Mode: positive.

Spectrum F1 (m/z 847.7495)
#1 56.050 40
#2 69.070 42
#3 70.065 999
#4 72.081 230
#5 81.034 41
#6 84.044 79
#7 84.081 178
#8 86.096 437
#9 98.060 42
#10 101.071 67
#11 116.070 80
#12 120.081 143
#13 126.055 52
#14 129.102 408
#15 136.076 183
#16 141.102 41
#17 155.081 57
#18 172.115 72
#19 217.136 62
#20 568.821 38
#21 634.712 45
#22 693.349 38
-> Fragments with one fitting formula: 126.055 C6H8NO2+, 120.081 C8H10N+, 116.070 C5H10NO2+, 101.071 C4H9N2O+, 86.096 C5H12N+, 84.081 C5H10N+, 84.044 C4H6NO+, 72.081 C4H10N+, 70.065 C4H8N+. Commonly read as 86.096 (leucine or isoleucine immonium), 84.081 (lysine or pipecolate immonium), 70.065 (proline immonium), though other structures fit. RT = 4.1 min

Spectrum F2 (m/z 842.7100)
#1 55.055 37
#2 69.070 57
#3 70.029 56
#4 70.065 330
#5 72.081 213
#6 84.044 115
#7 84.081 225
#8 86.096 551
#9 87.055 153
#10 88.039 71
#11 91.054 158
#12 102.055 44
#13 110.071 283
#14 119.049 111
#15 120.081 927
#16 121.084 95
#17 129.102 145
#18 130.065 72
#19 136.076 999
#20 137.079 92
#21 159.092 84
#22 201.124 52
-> Fragments with one fitting formula: 159.092 C10H11N2+, 130.065 C9H8N+, 120.081 C8H10N+, 91.054 C7H7+, 88.039 C3H6NO2+, 87.055 C3H7N2O+, 86.096 C5H12N+, 84.081 C5H10N+, 84.044 C4H6NO+, 72.081 C4H10N+, 70.065 C4H8N+, 70.029 C3H4NO+, 69.070 C5H9+. Commonly read as 120.081 (phenylalanine immonium), 91.054 (benzyl or tropylium), 86.096 (leucine or isoleucine immonium), though other structures fit. RT = 4.3 min

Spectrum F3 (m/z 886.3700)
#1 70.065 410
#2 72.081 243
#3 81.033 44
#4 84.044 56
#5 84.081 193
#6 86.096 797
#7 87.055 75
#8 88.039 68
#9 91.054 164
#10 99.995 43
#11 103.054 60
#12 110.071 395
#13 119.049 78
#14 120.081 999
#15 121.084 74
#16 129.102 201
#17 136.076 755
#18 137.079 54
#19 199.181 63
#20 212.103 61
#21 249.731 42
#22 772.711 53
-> Fragments with one fitting formula: 136.076 C8H10NO+, 120.081 C8H10N+, 103.054 C8H7+, 91.054 C7H7+, 88.039 C3H6NO2+, 87.055 C3H7N2O+, 86.096 C5H12N+, 84.081 C5H10N+, 84.044 C4H6NO+, 72.081 C4H10N+, 70.065 C4H8N+. Commonly read as 136.076 (tyrosine immonium), 120.081 (phenylalanine immonium), 91.054 (benzyl or tropylium), though other structures fit. RT = 4.5 min

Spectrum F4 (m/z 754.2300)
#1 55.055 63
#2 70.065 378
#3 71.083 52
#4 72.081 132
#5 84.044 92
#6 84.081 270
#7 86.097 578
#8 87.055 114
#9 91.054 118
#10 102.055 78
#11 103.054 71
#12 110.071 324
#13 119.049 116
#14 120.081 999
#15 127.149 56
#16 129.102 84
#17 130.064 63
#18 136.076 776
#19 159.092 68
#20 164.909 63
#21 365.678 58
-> Fragments with one fitting formula: 159.092 C10H11N2+, 136.076 C8H10NO+, 130.064 C9H8N+, 129.102 C6H13N2O+, 127.149 C9H19+, 120.081 C8H10N+, 103.054 C8H7+, 102.055 C4H8NO2+, 91.054 C7H7+, 87.055 C3H7N2O+, 86.097 C5H12N+, 84.081 C5H10N+, 84.044 C4H6NO+, 72.081 C4H10N+, 70.065 C4H8N+, 55.055 C4H7+. Commonly read as 136.076 (tyrosine immonium), 120.081 (phenylalanine immonium), 86.097 (leucine or isoleucine immonium), though other structures fit. Tentative formulas, best first: C32H40N3O18+ (94% of fragment height). RT = 4.5 min

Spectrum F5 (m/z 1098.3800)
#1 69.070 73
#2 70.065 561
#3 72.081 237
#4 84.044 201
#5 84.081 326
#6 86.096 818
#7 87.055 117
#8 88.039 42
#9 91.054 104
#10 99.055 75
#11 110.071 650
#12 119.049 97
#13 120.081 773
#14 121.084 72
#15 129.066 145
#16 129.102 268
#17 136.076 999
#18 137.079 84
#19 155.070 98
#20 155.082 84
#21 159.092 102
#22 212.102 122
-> Fragments with one fitting formula: 159.092 C10H11N2+, 129.066 C5H9N2O2+, 120.081 C8H10N+, 110.071 C5H8N3+, 99.055 C4H7N2O+, 91.054 C7H7+, 87.055 C3H7N2O+, 86.096 C5H12N+, 84.081 C5H10N+, 84.044 C4H6NO+, 72.081 C4H10N+, 70.065 C4H8N+, 69.070 C5H9+. Commonly read as 120.081 (phenylalanine immonium), 110.071 (histidine immonium), 86.096 (leucine or isoleucine immonium), though other structures fit. RT = 4.5 min

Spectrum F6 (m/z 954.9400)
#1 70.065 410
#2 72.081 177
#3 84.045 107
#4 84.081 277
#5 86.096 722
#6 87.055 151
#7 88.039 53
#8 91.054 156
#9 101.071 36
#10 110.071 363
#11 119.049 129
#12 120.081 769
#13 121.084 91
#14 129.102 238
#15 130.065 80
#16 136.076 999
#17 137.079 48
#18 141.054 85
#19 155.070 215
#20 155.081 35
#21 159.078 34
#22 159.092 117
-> Fragments with one fitting formula: 130.065 C9H8N+, 120.081 C8H10N+, 91.054 C7H7+, 88.039 C3H6NO2+, 87.055 C3H7N2O+, 86.096 C5H12N+, 84.081 C5H10N+, 84.045 C4H6NO+, 72.081 C4H10N+, 70.065 C4H8N+. Commonly read as 120.081 (phenylalanine immonium), 91.054 (benzyl or tropylium), 86.096 (leucine or isoleucine immonium), though other structures fit. RT = 4.6 min

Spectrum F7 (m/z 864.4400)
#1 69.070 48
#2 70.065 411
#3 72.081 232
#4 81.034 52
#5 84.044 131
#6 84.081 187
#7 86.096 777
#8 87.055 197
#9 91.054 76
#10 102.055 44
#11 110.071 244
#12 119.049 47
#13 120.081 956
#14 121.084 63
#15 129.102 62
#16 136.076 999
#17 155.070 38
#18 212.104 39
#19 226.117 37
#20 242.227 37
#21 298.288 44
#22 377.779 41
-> Fragments with one fitting formula: 120.081 C8H10N+, 91.054 C7H7+, 87.055 C3H7N2O+, 86.096 C5H12N+, 84.081 C5H10N+, 84.044 C4H6NO+, 81.034 C5H5O+, 72.081 C4H10N+, 70.065 C4H8N+. Commonly read as 120.081 (phenylalanine immonium), 86.096 (leucine or isoleucine immonium), 84.081 (lysine or pipecolate immonium), though other structures fit. RT = 4.6 min

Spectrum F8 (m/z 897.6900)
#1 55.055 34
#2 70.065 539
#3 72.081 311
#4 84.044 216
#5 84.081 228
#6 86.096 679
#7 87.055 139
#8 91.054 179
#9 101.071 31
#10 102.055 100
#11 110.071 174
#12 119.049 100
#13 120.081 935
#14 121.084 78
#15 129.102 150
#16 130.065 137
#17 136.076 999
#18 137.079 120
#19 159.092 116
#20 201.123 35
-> Fragments with one fitting formula: 159.092 C10H11N2+, 130.065 C9H8N+, 120.081 C8H10N+, 110.071 C5H8N3+, 102.055 C4H8NO2+, 91.054 C7H7+, 87.055 C3H7N2O+, 86.096 C5H12N+, 84.081 C5H10N+, 84.044 C4H6NO+, 72.081 C4H10N+, 70.065 C4H8N+. Commonly read as 120.081 (phenylalanine immonium), 110.071 (histidine immonium), 91.054 (benzyl or tropylium), though other structures fit. RT = 4.7 min

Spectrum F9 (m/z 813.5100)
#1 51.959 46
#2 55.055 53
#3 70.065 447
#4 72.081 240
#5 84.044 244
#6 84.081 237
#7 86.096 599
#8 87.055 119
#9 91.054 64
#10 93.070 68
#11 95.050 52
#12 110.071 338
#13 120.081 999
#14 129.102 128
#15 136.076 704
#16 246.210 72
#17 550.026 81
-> Fragments with one fitting formula: 120.081 C8H10N+, 110.071 C5H8N3+, 95.050 C6H7O+, 93.070 C7H9+, 91.054 C7H7+, 87.055 C3H7N2O+, 86.096 C5H12N+, 84.081 C5H10N+, 84.044 C4H6NO+, 72.081 C4H10N+, 70.065 C4H8N+, 55.055 C4H7+. Commonly read as 120.081 (phenylalanine immonium), 110.071 (histidine immonium), 86.096 (leucine or isoleucine immonium), though other structures fit. RT = 4.7 min

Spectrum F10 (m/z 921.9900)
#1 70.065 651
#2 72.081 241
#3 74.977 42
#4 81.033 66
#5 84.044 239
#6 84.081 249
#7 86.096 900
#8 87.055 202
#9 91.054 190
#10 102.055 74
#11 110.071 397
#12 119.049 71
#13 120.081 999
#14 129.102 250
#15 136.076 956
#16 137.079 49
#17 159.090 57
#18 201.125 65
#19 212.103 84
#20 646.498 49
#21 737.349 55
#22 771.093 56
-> Fragments with one fitting formula: 120.081 C8H10N+, 102.055 C4H8NO2+, 91.054 C7H7+, 87.055 C3H7N2O+, 86.096 C5H12N+, 84.081 C5H10N+, 84.044 C4H6NO+, 72.081 C4H10N+, 70.065 C4H8N+. Commonly read as 120.081 (phenylalanine immonium), 91.054 (benzyl or tropylium), 86.096 (leucine or isoleucine immonium), though other structures fit. RT = 4.7 min

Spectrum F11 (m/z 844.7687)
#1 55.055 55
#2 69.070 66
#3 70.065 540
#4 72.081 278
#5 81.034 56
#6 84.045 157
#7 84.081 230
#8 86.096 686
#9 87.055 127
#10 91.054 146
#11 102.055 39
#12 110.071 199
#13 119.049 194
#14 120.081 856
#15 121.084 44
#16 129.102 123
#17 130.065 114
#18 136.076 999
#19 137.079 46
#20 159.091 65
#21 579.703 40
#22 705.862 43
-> Fragments with one fitting formula: 159.091 C10H11N2+, 130.065 C9H8N+, 120.081 C8H10N+, 91.054 C7H7+, 87.055 C3H7N2O+, 86.096 C5H12N+, 84.081 C5H10N+, 84.045 C4H6NO+, 81.034 C5H5O+, 72.081 C4H10N+, 70.065 C4H8N+, 69.070 C5H9+, 55.055 C4H7+. Commonly read as 120.081 (phenylalanine immonium), 86.096 (leucine or isoleucine immonium), 84.081 (lysine or pipecolate immonium), though other structures fit. RT = 4.8 min

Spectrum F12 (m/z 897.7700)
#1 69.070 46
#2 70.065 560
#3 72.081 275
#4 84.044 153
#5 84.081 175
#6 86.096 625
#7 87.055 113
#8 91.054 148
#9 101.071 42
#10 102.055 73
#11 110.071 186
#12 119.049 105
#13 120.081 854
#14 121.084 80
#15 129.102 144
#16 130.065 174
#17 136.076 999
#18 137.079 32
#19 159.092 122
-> Fragments with one fitting formula: 159.092 C10H11N2+, 130.065 C9H8N+, 120.081 C8H10N+, 110.071 C5H8N3+, 102.055 C4H8NO2+, 91.054 C7H7+, 87.055 C3H7N2O+, 86.096 C5H12N+, 84.081 C5H10N+, 84.044 C4H6NO+, 72.081 C4H10N+, 70.065 C4H8N+. Commonly read as 130.065 (indole methylene), 120.081 (phenylalanine immonium), 110.071 (histidine immonium), though other structures fit. RT = 4.8 min

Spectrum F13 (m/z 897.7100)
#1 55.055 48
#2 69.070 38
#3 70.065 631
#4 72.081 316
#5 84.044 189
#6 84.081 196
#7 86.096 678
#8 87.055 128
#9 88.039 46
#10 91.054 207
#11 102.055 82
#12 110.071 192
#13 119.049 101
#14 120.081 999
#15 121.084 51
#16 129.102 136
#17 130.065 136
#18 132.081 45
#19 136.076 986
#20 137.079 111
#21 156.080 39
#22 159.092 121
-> Fragments with one fitting formula: 159.092 C10H11N2+, 130.065 C9H8N+, 120.081 C8H10N+, 110.071 C5H8N3+, 102.055 C4H8NO2+, 91.054 C7H7+, 87.055 C3H7N2O+, 86.096 C5H12N+, 84.081 C5H10N+, 84.044 C4H6NO+, 72.081 C4H10N+, 70.065 C4H8N+. Commonly read as 120.081 (phenylalanine immonium), 110.071 (histidine immonium), 91.054 (benzyl or tropylium), though other structures fit. RT = 4.8 min

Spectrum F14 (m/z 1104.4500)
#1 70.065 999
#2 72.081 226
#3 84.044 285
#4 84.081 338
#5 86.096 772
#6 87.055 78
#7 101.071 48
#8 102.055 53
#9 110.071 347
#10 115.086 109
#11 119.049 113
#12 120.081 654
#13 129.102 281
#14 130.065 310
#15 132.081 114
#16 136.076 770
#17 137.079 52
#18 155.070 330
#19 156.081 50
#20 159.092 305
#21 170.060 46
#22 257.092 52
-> Fragments with one fitting formula: 159.092 C10H11N2+, 156.081 C11H10N+, 132.081 C9H10N+, 130.065 C9H8N+, 120.081 C8H10N+, 115.086 C5H11N2O+, 102.055 C4H8NO2+, 87.055 C3H7N2O+, 86.096 C5H12N+, 84.081 C5H10N+, 84.044 C4H6NO+, 72.081 C4H10N+, 70.065 C4H8N+. Commonly read as 159.092 (tryptophan immonium), 130.065 (indole methylene), 120.081 (phenylalanine immonium), though other structures fit. RT = 4.9 min

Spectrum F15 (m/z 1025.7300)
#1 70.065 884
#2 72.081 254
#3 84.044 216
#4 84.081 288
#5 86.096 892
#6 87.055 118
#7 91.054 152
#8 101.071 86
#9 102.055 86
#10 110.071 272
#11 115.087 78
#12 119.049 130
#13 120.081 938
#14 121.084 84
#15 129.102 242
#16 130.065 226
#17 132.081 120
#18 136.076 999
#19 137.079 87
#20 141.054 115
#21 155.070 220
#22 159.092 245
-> Fragments with one fitting formula: 159.092 C10H11N2+, 155.070 C8H11O3+, 132.081 C9H10N+, 130.065 C9H8N+, 120.081 C8H10N+, 115.087 C5H11N2O+, 110.071 C5H8N3+, 102.055 C4H8NO2+, 101.071 C4H9N2O+, 91.054 C7H7+, 87.055 C3H7N2O+, 86.096 C5H12N+, 84.081 C5H10N+, 84.044 C4H6NO+, 72.081 C4H10N+, 70.065 C4H8N+. Commonly read as 159.092 (tryptophan immonium), 130.065 (indole methylene), 120.081 (phenylalanine immonium), though other structures fit. RT = 4.9 min

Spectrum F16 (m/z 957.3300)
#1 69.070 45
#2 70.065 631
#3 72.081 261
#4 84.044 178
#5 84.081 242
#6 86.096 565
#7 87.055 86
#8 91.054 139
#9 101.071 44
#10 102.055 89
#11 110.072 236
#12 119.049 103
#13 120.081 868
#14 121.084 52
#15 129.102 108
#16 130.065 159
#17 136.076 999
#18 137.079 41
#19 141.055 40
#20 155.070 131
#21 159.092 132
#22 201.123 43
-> Fragments with one fitting formula: 159.092 C10H11N2+, 130.065 C9H8N+, 120.081 C8H10N+, 102.055 C4H8NO2+, 91.054 C7H7+, 87.055 C3H7N2O+, 86.096 C5H12N+, 84.081 C5H10N+, 84.044 C4H6NO+, 72.081 C4H10N+, 70.065 C4H8N+. Commonly read as 130.065 (indole methylene), 120.081 (phenylalanine immonium), 86.096 (leucine or isoleucine immonium), though other structures fit. RT = 4.9 min

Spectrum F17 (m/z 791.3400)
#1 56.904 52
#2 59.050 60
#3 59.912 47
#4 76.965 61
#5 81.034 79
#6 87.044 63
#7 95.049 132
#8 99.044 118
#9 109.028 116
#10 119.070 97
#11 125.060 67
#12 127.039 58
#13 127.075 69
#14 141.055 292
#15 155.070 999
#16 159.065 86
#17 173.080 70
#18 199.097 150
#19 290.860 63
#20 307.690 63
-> Fragments with one fitting formula: 127.039 C6H7O3+, 125.060 C7H9O2+, 119.070 C5H11O3+, 99.044 C5H7O2+, 87.044 C4H7O2+, 81.034 C5H5O+, 59.050 C3H7O+. RT = 5.0 min

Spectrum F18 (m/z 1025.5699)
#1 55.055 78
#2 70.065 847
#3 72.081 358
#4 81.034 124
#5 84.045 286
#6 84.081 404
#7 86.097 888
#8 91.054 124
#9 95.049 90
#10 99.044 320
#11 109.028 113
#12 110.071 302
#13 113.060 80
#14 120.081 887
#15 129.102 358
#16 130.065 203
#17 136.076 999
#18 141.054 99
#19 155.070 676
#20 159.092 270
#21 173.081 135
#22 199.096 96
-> Fragments with one fitting formula: 159.092 C10H11N2+, 155.070 C8H11O3+, 130.065 C9H8N+, 129.102 C6H13N2O+, 120.081 C8H10N+, 95.049 C6H7O+, 91.054 C7H7+, 86.097 C5H12N+, 84.081 C5H10N+, 84.045 C4H6NO+, 81.034 C5H5O+, 72.081 C4H10N+, 70.065 C4H8N+, 55.055 C4H7+. Commonly read as 159.092 (tryptophan immonium), 130.065 (indole methylene), 120.081 (phenylalanine immonium), though other structures fit. RT = 5.4 min

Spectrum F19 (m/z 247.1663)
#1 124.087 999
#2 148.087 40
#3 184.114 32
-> Ion formula probably C12H19N6+. RT = 5.4 min.
Peaks:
- 124.087 C6H10N3+

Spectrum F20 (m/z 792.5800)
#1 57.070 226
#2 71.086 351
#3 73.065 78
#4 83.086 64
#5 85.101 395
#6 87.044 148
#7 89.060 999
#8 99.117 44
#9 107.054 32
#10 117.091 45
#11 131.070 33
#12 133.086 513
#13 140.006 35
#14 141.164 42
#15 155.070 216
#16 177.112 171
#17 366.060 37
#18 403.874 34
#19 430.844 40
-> Fragments with one fitting formula: 89.060 C4H9O2+, 87.044 C4H7O2+, 85.101 C6H13+, 83.086 C6H11+, 73.065 C4H9O+, 71.086 C5H11+, 57.070 C4H9+. Commonly read as 89.060 (polyethylene glycol unit), though other structures fit. RT = 5.9 min

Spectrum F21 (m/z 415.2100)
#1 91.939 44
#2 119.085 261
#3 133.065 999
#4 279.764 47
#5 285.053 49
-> Ion formula probably C24H31O6+. Another ion of the same compound would help confirm this. RT = 6.0 min.
Peaks:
- 119.085 C9H11+
- 133.065 C9H9O+

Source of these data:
Organism: Homo sapiens
MS platform: Q Exactive
Material: saliva
Extract: 80% methanol
Time: 12:00 h
Title: SEED - Saliva Dataset
